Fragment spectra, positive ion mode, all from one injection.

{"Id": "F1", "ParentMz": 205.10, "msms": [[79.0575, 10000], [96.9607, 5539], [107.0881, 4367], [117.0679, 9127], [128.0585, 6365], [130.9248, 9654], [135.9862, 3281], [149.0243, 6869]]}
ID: Reads as inorganic or metal-containing ion. This scan alone may not settle the call. RT 11.8 min.

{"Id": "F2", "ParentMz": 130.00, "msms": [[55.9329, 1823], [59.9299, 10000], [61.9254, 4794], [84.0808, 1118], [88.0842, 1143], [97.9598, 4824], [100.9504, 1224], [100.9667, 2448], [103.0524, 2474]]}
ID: Reads as inorganic or metal-containing ion. This scan alone may not settle the call. RT 11.8 min.

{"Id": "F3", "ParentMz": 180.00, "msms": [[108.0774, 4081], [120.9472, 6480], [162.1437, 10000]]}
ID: Reads as inorganic or metal-containing ion. This scan alone may not settle the call. RT 11.8 min.

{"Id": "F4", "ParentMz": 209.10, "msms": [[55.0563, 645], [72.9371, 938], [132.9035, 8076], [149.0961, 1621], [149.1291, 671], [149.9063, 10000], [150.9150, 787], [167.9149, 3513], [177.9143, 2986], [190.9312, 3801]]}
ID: Reads as inorganic or metal-containing ion. RT 11.8 min.

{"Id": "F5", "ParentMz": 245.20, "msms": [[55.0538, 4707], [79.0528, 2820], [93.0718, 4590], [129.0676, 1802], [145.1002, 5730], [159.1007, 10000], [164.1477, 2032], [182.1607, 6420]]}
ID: Reads as inorganic or metal-containing ion. This scan alone may not settle the call. RT 11.8 min.

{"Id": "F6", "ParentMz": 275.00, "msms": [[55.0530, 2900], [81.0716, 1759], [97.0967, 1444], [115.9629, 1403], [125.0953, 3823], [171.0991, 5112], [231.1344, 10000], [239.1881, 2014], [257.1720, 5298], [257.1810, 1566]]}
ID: No formula scored well. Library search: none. RT 11.8 min.

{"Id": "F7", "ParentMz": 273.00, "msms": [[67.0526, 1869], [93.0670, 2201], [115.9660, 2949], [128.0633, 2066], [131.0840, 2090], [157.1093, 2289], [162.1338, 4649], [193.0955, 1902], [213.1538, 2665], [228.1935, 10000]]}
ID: Reads as inorganic or metal-containing ion. This scan alone may not settle the call. RT 11.8 min.

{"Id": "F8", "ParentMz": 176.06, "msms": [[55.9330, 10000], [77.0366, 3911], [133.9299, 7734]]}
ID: Reads as inorganic or metal-containing ion. This scan alone may not settle the call. RT 11.8 min.

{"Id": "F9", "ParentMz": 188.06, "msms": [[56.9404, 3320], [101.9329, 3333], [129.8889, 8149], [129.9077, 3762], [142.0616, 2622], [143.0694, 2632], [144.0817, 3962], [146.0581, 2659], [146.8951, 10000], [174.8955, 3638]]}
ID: Reads as inorganic or metal-containing ion. This scan alone may not settle the call. RT 11.8 min.

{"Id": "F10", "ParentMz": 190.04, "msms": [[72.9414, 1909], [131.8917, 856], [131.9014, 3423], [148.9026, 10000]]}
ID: Reads as inorganic or metal-containing ion. This scan alone may not settle the call. RT 11.8 min.

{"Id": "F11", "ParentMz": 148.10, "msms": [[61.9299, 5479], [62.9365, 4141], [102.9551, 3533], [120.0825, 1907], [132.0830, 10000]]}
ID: Reads as inorganic or metal-containing ion. This scan alone may not settle the call. RT 11.8 min.

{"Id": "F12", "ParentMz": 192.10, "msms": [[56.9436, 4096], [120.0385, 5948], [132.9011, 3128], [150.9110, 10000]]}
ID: Reads as inorganic or metal-containing ion. This scan alone may not settle the call. RT 11.8 min.

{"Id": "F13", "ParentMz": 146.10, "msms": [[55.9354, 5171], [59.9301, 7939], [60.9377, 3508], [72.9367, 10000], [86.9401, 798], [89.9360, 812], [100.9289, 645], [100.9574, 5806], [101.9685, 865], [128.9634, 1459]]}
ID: Reads as inorganic or metal-containing ion. RT 11.8 min.

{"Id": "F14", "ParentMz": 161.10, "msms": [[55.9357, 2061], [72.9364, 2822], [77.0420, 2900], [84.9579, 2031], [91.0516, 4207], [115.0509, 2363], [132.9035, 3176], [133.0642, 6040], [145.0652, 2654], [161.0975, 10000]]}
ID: Reads as inorganic or metal-containing ion. This scan alone may not settle the call. RT 11.8 min.

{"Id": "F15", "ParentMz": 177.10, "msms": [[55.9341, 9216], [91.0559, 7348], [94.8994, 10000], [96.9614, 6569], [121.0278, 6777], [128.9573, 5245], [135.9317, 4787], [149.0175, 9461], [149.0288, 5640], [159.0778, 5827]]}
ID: Reads as inorganic or metal-containing ion. This scan alone may not settle the call. RT 11.8 min.

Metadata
Species: Mus musculus
Mass spectrometer: ABI Sciex 5600 TripleTOF
Treatment: none (chow diet)
Genotype: Ahr knockout (Ahr-/-)
Material: serum
Run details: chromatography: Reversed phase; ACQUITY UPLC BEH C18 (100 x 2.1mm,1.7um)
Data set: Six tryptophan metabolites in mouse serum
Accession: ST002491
